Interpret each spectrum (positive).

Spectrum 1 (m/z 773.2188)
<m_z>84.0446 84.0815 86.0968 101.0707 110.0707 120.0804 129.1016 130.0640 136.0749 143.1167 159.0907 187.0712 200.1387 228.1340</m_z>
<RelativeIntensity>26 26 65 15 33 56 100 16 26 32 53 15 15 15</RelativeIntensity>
Fragments with one fitting formula: 159.0907 C10H11N2+, 129.1016 C6H13N2O+, 120.0804 C8H10N+, 110.0707 C5H8N3+, 101.0707 C4H9N2O+, 86.0968 C5H12N+, 84.0446 C4H6NO+. Observed at 289 s.

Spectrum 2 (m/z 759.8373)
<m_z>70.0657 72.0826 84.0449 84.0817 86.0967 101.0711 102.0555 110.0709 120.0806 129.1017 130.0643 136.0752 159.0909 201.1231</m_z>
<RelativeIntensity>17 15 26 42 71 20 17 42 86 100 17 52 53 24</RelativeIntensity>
Fragments with one fitting formula: 159.0909 C10H11N2+, 136.0752 C8H10NO+, 130.0643 C9H8N+, 129.1017 C6H13N2O+, 120.0806 C8H10N+, 110.0709 C5H8N3+, 101.0711 C4H9N2O+, 86.0967 C5H12N+. Observed at 294 s.

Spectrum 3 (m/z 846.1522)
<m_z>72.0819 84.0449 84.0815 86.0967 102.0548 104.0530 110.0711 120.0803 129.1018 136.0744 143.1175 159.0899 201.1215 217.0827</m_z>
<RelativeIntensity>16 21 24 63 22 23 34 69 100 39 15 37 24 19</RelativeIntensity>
Fragments with one fitting formula: 143.1175 C7H15N2O+, 129.1018 C6H13N2O+, 120.0803 C8H10N+, 110.0711 C5H8N3+, 102.0548 C4H8NO2+, 86.0967 C5H12N+. Observed at 293 s.

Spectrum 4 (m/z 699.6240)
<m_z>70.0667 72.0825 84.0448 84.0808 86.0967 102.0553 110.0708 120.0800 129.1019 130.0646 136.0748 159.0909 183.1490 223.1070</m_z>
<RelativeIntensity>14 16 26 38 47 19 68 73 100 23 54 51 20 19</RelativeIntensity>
Fragments with one fitting formula: 159.0909 C10H11N2+, 130.0646 C9H8N+, 129.1019 C6H13N2O+, 120.0800 C8H10N+, 110.0708 C5H8N3+, 102.0553 C4H8NO2+, 86.0967 C5H12N+, 84.0808 C5H10N+, 84.0448 C4H6NO+. Observed at 288 s.

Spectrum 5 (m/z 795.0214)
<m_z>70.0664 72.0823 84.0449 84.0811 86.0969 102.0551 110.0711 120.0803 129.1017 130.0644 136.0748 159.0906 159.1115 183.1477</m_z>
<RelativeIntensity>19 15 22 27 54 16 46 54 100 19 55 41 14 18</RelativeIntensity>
Fragments with one fitting formula: 159.0906 C10H11N2+, 130.0644 C9H8N+, 129.1017 C6H13N2O+, 120.0803 C8H10N+, 110.0711 C5H8N3+, 102.0551 C4H8NO2+, 84.0811 C5H10N+. Observed at 289 s.

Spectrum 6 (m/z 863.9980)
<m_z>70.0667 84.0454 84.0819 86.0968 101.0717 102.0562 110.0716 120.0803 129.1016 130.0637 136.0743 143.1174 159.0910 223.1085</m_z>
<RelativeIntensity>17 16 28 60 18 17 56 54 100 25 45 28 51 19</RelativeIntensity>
Fragments with one fitting formula: 159.0910 C10H11N2+, 143.1174 C7H15N2O+, 129.1016 C6H13N2O+, 120.0803 C8H10N+, 86.0968 C5H12N+. Observed at 291 s.

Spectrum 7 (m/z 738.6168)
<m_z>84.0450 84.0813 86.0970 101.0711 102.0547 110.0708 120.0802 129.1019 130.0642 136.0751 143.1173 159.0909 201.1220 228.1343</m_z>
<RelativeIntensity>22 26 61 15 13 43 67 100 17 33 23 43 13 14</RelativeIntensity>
Fragments with one fitting formula: 159.0909 C10H11N2+, 143.1173 C7H15N2O+, 136.0751 C8H10NO+, 130.0642 C9H8N+, 129.1019 C6H13N2O+, 120.0802 C8H10N+, 110.0708 C5H8N3+, 102.0547 C4H8NO2+, 101.0711 C4H9N2O+. Observed at 290 s.

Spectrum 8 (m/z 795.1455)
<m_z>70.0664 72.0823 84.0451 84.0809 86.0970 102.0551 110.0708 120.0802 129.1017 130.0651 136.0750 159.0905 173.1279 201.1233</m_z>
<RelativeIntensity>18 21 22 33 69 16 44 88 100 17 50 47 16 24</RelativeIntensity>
Fragments with one fitting formula: 173.1279 C8H17N2O2+, 130.0651 C9H8N+, 129.1017 C6H13N2O+, 120.0802 C8H10N+, 110.0708 C5H8N3+, 102.0551 C4H8NO2+, 84.0809 C5H10N+. Observed at 294 s.

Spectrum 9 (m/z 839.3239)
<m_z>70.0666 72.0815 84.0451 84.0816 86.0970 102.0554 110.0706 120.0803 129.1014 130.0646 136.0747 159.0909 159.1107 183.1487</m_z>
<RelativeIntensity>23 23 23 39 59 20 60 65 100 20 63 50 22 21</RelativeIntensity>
Fragments with one fitting formula: 159.0909 C10H11N2+, 130.0646 C9H8N+, 120.0803 C8H10N+, 110.0706 C5H8N3+. Observed at 291 s.

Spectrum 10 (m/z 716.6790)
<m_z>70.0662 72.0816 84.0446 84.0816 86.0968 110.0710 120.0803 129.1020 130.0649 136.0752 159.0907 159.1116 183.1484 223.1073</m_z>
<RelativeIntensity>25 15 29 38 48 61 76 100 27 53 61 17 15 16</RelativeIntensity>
Fragments with one fitting formula: 159.0907 C10H11N2+, 136.0752 C8H10NO+, 130.0649 C9H8N+, 129.1020 C6H13N2O+, 120.0803 C8H10N+, 110.0710 C5H8N3+, 86.0968 C5H12N+, 84.0446 C4H6NO+. Observed at 288 s.

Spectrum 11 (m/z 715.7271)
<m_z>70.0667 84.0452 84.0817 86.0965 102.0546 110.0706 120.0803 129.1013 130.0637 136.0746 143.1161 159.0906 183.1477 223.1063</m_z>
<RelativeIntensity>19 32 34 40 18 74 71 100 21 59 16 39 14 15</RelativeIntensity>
Fragments with one fitting formula: 159.0906 C10H11N2+, 120.0803 C8H10N+, 110.0706 C5H8N3+, 102.0546 C4H8NO2+, 86.0965 C5H12N+. Observed at 293 s.

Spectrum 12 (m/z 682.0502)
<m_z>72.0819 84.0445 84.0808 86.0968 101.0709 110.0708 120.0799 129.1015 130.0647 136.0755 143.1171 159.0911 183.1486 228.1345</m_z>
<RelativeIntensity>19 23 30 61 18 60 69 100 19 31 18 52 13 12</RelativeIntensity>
Fragments with one fitting formula: 159.0911 C10H11N2+, 136.0755 C8H10NO+, 130.0647 C9H8N+, 120.0799 C8H10N+, 110.0708 C5H8N3+, 101.0709 C4H9N2O+, 86.0968 C5H12N+, 84.0808 C5H10N+, 84.0445 C4H6NO+. Observed at 290 s.

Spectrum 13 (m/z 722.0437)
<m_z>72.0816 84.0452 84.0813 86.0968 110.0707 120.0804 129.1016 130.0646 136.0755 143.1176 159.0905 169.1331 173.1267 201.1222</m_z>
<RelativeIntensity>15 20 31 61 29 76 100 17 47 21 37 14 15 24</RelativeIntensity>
Fragments with one fitting formula: 169.1331 C9H17N2O+, 143.1176 C7H15N2O+, 136.0755 C8H10NO+, 130.0646 C9H8N+, 129.1016 C6H13N2O+, 120.0804 C8H10N+, 110.0707 C5H8N3+, 86.0968 C5H12N+. Observed at 295 s.

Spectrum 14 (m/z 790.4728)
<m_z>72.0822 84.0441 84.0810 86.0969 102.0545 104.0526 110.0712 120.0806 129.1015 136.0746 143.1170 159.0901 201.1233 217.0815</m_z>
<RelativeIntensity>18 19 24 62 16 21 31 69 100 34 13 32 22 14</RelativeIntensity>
Fragments with one fitting formula: 120.0806 C8H10N+, 110.0712 C5H8N3+, 102.0545 C4H8NO2+, 84.0810 C5H10N+, 84.0441 C4H6NO+. Observed at 293 s.

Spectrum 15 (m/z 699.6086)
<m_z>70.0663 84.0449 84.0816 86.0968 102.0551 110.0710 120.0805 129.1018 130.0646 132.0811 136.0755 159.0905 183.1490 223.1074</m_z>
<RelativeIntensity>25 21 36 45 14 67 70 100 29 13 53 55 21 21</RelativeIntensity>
Fragments with one fitting formula: 159.0905 C10H11N2+, 136.0755 C8H10NO+, 130.0646 C9H8N+, 129.1018 C6H13N2O+, 120.0805 C8H10N+, 110.0710 C5H8N3+, 102.0551 C4H8NO2+, 86.0968 C5H12N+. Observed at 287 s.

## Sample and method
Organism or sample type: Rattus sp.
Mass spectrometer: maXis
Preparation in this study: C18 reversed-phase UHPLC with Bruker maXis Impact, positive polarity LC-MS/MS.
Material: pelvic floor muscle
Extract: dilution 1X
Project: Rat Pelvic Floor Muscles Test Dataset Upload 2
